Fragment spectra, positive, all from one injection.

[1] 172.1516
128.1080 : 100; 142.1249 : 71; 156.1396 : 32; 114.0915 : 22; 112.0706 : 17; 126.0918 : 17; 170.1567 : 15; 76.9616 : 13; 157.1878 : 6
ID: No annotation. Observed at 4.7 min.

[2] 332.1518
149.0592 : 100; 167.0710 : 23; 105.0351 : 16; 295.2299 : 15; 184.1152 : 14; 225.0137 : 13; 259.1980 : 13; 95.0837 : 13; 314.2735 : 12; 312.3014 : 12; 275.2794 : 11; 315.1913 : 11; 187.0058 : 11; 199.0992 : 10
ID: Candidate ion formulas, none certain: C15H26NO5S+, score 0.10. Observed at 4.3 min.

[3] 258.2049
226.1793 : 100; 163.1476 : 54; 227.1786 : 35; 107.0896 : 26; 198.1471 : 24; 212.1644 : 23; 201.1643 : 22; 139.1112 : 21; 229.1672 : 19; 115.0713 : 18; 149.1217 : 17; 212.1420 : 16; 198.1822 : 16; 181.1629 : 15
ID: Mass differences fit CH4O to 226.1793, C2H6O to 212.1644, C2H4O2 to 198.1822. Observed at 4.8 min.

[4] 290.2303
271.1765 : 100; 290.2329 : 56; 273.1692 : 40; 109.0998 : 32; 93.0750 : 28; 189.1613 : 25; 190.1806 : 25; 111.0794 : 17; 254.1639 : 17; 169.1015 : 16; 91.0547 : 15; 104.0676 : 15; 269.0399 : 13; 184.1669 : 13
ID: No annotation. Observed at 4.5 min.

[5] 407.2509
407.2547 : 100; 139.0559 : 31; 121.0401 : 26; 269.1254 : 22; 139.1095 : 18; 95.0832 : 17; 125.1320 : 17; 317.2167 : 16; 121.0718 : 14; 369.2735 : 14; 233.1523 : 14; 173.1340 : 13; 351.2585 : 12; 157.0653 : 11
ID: Fragments with one fitting formula: 125.1320 C9H17+. Observed at 4.6 min.

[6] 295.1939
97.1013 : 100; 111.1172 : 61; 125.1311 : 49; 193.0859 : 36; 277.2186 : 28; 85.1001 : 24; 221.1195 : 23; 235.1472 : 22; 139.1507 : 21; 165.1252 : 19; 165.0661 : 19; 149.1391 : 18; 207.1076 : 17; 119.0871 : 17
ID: Best ion formula, uncertain: C14H31O4S+. Much of the strong signal is not assigned to this ion. Observed at 4.7 min.

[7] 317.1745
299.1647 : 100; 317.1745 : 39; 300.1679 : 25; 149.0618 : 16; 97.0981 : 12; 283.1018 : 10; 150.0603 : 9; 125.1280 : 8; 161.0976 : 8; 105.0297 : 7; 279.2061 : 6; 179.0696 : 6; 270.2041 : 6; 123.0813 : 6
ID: Best ion formula, uncertain: C14H30NaO4S+. This ion alone may not settle the call. Observed at 4.8 min.
Annotated peaks: 317.1745: C14H30NaO4S+ (precursor) | 299.1647: C14H28NaO3S+ (loss of H2O) | 149.0618: C6H13O2S+ | 123.0813: C8H11O+

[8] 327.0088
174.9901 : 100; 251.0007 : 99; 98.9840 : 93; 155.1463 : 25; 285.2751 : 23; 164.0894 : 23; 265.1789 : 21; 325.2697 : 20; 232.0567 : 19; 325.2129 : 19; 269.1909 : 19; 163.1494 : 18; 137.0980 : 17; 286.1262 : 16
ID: Ion formula C9H19Cl3O4P+; adduct and structure open. Much of the strong signal is not assigned to this ion. Observed at 5.0 min.

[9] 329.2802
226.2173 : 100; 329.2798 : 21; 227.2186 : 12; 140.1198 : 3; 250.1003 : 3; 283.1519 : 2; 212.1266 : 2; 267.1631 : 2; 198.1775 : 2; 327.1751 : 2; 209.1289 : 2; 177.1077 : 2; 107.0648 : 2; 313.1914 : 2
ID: C18H37N2O3+; most likely C18H36N2O3 as [M+H]+. No structure assigned. This scan alone may not settle the call. Observed at 4.3 min.
Annotated peaks: 329.2798: C18H37N2O3+ (precursor) | 226.2173: C14H28NO+

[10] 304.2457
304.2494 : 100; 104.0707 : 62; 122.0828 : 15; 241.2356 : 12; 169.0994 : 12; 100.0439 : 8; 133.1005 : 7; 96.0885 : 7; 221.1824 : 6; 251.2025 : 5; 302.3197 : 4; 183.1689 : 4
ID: Fragments with one fitting formula: 104.0707 C4H10NO2+. Observed at 4.9 min.

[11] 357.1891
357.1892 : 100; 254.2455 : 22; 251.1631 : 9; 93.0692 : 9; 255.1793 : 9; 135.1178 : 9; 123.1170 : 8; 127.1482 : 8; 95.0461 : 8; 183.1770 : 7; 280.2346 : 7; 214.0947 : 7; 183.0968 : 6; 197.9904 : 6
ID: Fragments with one fitting formula: 135.1178 C10H15+, 127.1482 C9H19+, 123.1170 C9H15+. Observed at 4.9 min.

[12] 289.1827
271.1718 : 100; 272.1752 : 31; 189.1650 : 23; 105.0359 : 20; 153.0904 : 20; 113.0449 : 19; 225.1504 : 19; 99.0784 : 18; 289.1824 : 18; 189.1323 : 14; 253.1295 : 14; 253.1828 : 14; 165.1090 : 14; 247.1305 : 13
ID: Best ion formula, uncertain: C15H29O3S+. This scan alone may not settle the call. Observed at 4.5 min.

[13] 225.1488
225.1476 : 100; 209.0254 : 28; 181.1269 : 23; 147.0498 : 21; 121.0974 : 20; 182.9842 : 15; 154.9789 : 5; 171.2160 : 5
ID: Best ion formula, uncertain: C13H21O3+. This scan alone may not settle the call. Observed at 4.5 min.

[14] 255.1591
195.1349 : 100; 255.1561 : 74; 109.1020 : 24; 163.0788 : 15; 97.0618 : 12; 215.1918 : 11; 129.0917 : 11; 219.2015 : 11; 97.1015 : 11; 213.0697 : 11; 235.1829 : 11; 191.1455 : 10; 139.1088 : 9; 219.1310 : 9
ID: Best ion formula, uncertain: C14H23O4+. This scan alone may not settle the call. Much of the strong signal is not assigned to this ion. Observed at 4.5 min.

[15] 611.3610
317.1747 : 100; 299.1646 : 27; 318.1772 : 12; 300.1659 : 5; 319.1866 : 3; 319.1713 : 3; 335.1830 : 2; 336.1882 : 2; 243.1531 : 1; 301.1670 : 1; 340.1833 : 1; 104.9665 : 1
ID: Best ion formula, uncertain: C28H60NaO8S2+. Observed at 4.7 min.

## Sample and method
Species: Homo sapiens
Mass spectrometer: maXis
Preparation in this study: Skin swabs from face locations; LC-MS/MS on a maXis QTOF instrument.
Treatment: Colgate facial cleanser
Material: facial skin swab
Time: day 1, 4 hours after first use
Data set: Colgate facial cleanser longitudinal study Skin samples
Tags: Facial cleanser, skin, temporal
